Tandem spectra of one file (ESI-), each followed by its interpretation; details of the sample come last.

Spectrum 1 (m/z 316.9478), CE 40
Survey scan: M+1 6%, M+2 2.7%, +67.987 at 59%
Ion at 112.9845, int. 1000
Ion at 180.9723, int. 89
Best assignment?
Probably not a sample metabolite as such: salt cluster ion, C5HO6F6Na2-. Confidence 0.95. It comes off at 7.0 min.

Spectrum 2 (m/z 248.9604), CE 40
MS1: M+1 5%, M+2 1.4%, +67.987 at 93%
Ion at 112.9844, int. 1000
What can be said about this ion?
Probably not a sample metabolite as such: salt cluster ion, C4O4F6Na-. Confidence 0.97. It comes off at 7.0 min.

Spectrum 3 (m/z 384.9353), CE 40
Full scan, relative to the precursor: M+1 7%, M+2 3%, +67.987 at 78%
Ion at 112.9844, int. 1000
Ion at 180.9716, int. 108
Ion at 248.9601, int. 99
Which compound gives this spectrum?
Probably not a sample metabolite as such: salt cluster ion, C6O6F9Na2-. Confidence 0.96. It comes off at 7.0 min.

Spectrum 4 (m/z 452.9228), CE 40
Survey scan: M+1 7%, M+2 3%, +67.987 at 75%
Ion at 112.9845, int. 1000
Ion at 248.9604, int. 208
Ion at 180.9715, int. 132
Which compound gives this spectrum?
Reads as inorganic or metal-containing ion. Confidence 0.80. It comes off at 7.0 min.

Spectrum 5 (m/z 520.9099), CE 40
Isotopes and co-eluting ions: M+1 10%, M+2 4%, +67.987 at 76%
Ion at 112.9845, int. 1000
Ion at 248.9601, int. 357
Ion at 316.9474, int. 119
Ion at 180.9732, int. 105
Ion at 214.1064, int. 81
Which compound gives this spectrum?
Reads as inorganic or metal-containing ion. Confidence 0.80. It comes off at 7.0 min.

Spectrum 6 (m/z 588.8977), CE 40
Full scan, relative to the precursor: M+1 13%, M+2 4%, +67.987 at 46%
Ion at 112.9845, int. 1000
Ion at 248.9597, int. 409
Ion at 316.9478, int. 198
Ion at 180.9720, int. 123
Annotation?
Reads as inorganic or metal-containing ion. Confidence 0.80. It comes off at 7.0 min.

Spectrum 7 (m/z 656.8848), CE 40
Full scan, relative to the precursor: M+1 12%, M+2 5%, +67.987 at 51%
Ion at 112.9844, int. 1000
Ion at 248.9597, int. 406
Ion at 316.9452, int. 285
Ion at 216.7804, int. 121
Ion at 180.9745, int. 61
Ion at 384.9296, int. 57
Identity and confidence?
Reads as inorganic or metal-containing ion. Confidence 0.80. It comes off at 7.0 min.

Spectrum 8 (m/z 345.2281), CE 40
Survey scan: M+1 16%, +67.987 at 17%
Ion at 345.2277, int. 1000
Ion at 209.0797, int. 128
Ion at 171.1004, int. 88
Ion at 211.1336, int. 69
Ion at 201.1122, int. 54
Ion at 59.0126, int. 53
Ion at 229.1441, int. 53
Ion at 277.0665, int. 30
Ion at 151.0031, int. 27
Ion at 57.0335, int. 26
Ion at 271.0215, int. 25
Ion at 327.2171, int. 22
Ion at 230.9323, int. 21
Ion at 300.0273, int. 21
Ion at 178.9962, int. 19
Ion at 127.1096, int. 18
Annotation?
Best ion formula, uncertain: C18H33O6-. Confidence 0.79. It comes off at 7.0 min.
Annotated peaks: 345.2277 C18H33O6- precursor; 327.2171 C18H31O5- loss of H2O; 229.1441 C12H21O4- loss of C6H12O2; 211.1336 C12H19O3- loss of C6H14O3; 201.1122 C10H17O4- loss of C8H16O2; 171.1004 C9H15O3- loss of C9H18O3; 59.0126 C2H3O2-; 57.0335 C3H5O-

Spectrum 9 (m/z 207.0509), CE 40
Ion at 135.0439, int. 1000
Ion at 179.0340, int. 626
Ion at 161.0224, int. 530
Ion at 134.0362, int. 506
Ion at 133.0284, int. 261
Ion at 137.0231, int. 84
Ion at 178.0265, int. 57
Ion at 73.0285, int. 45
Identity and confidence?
Best ion formula, uncertain: C7H11O7-. This ion alone may not settle the call. The spectrum may be mixed. It comes off at 7.0 min.

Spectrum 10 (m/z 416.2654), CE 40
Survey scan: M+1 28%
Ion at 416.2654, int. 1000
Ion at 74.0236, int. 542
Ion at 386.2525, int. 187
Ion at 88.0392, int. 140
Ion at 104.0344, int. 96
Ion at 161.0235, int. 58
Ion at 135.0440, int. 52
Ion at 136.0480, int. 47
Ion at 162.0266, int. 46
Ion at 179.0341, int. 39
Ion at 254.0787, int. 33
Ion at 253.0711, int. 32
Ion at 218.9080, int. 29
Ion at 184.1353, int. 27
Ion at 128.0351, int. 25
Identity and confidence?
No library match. No formula scored well. Losses from the precursor: CH2O to 386.2525. By mass alone: 104.0344 C3H6NO3-, 88.0392 C3H6NO2-, 74.0236 C2H4NO2-. Commonly read as 74.0236 (glycinate), though other structures fit. It comes off at 7.0 min.

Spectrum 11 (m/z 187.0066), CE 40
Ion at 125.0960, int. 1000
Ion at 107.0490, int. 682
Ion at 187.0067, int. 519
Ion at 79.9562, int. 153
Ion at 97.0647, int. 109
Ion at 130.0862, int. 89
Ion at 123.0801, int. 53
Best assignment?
Likely formula C7H8O4S ([M-H]-, ion C7H7O4S-). The spectrum may be mixed. It comes off at 7.0 min.

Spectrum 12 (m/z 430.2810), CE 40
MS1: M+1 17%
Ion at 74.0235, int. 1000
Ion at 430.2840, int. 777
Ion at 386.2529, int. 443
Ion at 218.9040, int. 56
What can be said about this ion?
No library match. Candidate ion formulas, none certain: C22H40NO7- 0.76. The first would be C22H41NO7 as [M-H]-. Under C22H40NO7-: assigned ions: 386.2529 C20H36NO6-, 74.0235 C2H4NO2-. It comes off at 7.0 min.

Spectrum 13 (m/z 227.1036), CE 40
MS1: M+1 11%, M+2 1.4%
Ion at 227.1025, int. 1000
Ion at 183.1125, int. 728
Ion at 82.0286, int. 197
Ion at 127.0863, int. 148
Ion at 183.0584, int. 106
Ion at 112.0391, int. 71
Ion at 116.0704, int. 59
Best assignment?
Likely Pyroglutamylvaline, CC(C)C(NC(=O)C1CCC(=O)N1)C(=O)O or a close isomer (C10H16N2O4, [M-H]-). Confidence 0.76. It comes off at 7.0 min.
Ranked candidates for C10H16N2O4 [M-H]-: Pyroglutamylvaline, CC(C)C(NC(=O)C1CCC(=O)N1)C(=O)O (0.76); 2-[(5-oxopyrrolidine-2-carbonyl)amino]pentanoic acid, CCCC(NC(=O)C1CCC(=O)N1)C(=O)O (0.04); none of these (0.20)
Annotated peaks: 227.1025 C10H15N2O4- precursor; 183.1125 C9H15N2O2- loss of CO2; 127.0863 C6H11N2O- loss of C4H4O3; 116.0704 C5H10NO2- loss of C5H5NO2; 112.0391 C5H6NO2- loss of C5H9NO2; 82.0286 C4H4NO- loss of C6H11NO3

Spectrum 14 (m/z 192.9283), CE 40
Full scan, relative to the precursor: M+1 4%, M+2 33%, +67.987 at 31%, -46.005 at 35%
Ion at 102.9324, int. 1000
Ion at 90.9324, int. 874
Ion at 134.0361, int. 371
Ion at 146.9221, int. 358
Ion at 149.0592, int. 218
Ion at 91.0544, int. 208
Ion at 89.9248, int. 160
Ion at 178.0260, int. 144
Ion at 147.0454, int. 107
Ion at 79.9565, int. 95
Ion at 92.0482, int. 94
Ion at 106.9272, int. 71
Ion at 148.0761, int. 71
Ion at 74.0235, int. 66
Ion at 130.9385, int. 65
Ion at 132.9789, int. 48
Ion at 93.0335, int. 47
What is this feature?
Reads as inorganic or metal-containing ion. Confidence 0.80. It comes off at 7.0 min.

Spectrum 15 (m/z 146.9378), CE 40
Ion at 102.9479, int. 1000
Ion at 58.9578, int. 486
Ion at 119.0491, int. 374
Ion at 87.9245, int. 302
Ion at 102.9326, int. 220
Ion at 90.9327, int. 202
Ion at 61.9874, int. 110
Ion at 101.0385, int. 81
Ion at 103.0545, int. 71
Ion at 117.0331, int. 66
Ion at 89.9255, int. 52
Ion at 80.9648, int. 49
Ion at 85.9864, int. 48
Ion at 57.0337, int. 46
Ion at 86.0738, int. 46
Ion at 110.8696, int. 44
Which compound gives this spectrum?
Reads as inorganic or metal-containing ion. Confidence 0.80. The spectrum may be mixed. It comes off at 7.0 min.

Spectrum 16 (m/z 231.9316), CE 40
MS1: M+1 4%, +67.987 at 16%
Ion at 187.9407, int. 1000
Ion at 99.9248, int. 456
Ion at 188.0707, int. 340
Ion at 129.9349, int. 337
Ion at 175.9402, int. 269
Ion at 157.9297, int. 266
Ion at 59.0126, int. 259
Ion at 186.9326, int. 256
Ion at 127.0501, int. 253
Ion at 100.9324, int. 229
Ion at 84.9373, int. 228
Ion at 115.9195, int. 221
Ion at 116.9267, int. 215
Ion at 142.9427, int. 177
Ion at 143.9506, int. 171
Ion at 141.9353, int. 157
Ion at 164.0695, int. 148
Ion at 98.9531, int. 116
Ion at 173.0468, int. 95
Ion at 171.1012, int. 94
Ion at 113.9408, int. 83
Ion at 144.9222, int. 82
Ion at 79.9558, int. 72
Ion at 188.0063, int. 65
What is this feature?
Reads as inorganic or metal-containing ion. Confidence 0.65. It comes off at 7.0 min.

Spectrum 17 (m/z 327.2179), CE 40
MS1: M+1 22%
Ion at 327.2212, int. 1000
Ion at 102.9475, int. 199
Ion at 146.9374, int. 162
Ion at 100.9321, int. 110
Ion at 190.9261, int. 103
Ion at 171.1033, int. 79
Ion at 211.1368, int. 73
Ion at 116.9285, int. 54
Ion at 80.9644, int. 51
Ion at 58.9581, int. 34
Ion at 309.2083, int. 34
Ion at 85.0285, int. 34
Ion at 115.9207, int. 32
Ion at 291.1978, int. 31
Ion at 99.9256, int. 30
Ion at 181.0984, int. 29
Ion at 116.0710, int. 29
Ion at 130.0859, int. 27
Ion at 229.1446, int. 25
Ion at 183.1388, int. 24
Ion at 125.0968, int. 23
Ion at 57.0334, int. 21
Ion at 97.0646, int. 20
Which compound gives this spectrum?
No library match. No formula scored well. By mass alone: 116.0710 C5H10NO2-, 85.0285 C4H5O2-, 57.0334 C3H5O-. It comes off at 7.0 min.

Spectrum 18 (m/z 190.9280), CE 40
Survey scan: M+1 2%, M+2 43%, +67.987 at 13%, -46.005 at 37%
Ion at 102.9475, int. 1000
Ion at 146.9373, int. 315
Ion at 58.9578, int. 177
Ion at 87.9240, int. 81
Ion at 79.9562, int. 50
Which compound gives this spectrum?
Reads as inorganic or metal-containing ion. Confidence 0.80. It comes off at 7.0 min.

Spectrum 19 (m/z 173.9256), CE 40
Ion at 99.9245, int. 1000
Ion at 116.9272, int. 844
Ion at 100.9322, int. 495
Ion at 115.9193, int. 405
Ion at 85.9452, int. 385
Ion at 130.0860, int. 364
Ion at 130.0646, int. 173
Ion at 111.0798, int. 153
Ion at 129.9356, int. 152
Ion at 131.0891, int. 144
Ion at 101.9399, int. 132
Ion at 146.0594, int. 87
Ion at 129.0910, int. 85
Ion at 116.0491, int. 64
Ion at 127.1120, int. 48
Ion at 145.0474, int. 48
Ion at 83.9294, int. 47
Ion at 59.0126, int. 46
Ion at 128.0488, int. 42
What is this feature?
Reads as inorganic or metal-containing ion. Confidence 0.80. It comes off at 7.0 min.
